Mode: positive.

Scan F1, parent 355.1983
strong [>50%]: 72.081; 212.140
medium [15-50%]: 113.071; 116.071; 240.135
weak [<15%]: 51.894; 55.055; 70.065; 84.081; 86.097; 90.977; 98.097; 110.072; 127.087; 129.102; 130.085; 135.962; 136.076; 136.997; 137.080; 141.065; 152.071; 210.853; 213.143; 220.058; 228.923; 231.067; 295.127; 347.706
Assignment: Small ions: 141.065 C6H9N2O2+, 127.087 C6H11N2O+, 116.071 C5H10NO2+, 113.071 C5H9N2O+, 86.097 C5H12N+, 72.081 C4H10N+, 70.065 C4H8N+. RT 87 s.

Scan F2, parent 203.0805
strong [>50%]: 139.982; 157.076 [C10H9N2+]; 203.081 [precursor]
medium [15-50%]: 86.096; 126.055 [C6H8NO2+]; 161.096
weak [<15%]: 64.997; 72.081; 73.095; 84.960; 112.112; 128.951; 129.139; 130.065 [C9H8N+]; 143.118; 155.910; 162.007; 162.999
Assignment: Ion formula probably C11H11N2O2+. RT 101 s.

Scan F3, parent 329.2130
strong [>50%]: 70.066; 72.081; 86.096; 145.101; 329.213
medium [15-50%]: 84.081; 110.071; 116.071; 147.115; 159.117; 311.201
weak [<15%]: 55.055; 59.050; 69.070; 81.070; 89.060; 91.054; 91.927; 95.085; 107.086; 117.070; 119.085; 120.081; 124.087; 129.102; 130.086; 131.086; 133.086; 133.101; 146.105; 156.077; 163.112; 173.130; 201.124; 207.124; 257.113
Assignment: Small ions: 159.117 C12H15+, 145.101 C11H13+, 133.101 C10H13+, 131.086 C10H11+, 120.081 C8H10N+, 119.085 C9H11+, 117.070 C9H9+, 116.071 C5H10NO2+, 107.086 C8H11+, 95.085 C7H11+, 91.054 C7H7+, 89.060 C4H9O2+, 86.096 C5H12N+, 84.081 C5H10N+, 81.070 C6H9+, 72.081 C4H10N+, 70.066 C4H8N+, 69.070 C5H9+, 59.050 C3H7O+, 55.055 C4H7+. Possible markers: 86.096 (leucine or isoleucine immonium), 84.081 (lysine or pipecolate immonium), 70.066 (proline immonium). RT 130 s.

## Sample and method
Organism or sample type: Mus musculus
MS platform: Q Exactive
Study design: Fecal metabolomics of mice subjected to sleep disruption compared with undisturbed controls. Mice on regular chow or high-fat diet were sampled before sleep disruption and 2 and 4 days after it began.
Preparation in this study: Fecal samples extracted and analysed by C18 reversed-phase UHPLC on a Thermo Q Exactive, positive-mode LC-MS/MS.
Run details: latitude and longitude as deposited: 42.06 N, 87.67 W; material: feces; method: C18 RP UHPLC, Q Exactive, positive mode; medium: high-fat diet; time: before sleep disruption; treatment: sleep disruption; strain: C57BL/6N
Project: ONR MouseStudy
